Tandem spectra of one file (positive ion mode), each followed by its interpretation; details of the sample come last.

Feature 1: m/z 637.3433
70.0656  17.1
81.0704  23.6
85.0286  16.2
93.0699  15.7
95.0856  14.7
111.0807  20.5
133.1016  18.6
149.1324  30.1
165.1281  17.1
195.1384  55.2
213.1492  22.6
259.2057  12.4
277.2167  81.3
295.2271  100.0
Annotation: Fragments with one fitting formula: 165.1281 C11H17O+, 149.1324 C11H17+, 133.1016 C10H13+, 111.0807 C7H11O+, 95.0856 C7H11+, 93.0699 C7H9+, 85.0286 C4H5O2+, 81.0704 C6H9+, 70.0656 C4H8N+. Often a marker: 70.0656 (proline immonium); isomers are possible. Eluted at 7.8 min.

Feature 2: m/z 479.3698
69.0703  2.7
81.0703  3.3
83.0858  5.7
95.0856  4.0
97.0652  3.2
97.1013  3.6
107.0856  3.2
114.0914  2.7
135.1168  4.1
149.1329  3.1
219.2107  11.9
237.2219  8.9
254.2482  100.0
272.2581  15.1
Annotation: Candidate ion formulas, none certain: C24H51N2O7+ (score 0.59, explains 97%). Under C24H51N2O7+: assigned ions: 272.2581 C16H34NO2+, 254.2482 C16H32NO+, 237.2219 C16H29O+, 219.2107 C16H27+, 135.1168 C10H15+, 83.0858 C6H11+. Eluted at 9.3 min.

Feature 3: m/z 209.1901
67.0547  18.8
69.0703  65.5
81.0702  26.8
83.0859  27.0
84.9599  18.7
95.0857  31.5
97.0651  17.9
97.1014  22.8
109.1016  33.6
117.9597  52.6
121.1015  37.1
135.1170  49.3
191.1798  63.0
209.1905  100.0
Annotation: Ion C14H25O+, likely [M+H-H2O]+ of C14H26O2; structure open. Confidence 0.87. Eluted at 9.8 min.
Peaks: 209.1905 C14H25O+ (precursor); 191.1798 C14H23+; 135.1170 C10H15+; 121.1015 C9H13+; 109.1016 C8H13+; 97.1014 C7H13+; 97.0651 C6H9O+; 95.0857 C7H11+; 83.0859 C6H11+; 81.0702 C6H9+; 69.0703 C5H9+; 67.0547 C5H7+

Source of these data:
Source given for the study: 818|Bacteroides thetaiotaomicron
MS platform: Q Exactive
Medium: PSB
Extract: C18 SPE, methanol-water (1:1)
Treatment: Buns extract
Method: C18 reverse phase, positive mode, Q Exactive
Time: 0 h
Project: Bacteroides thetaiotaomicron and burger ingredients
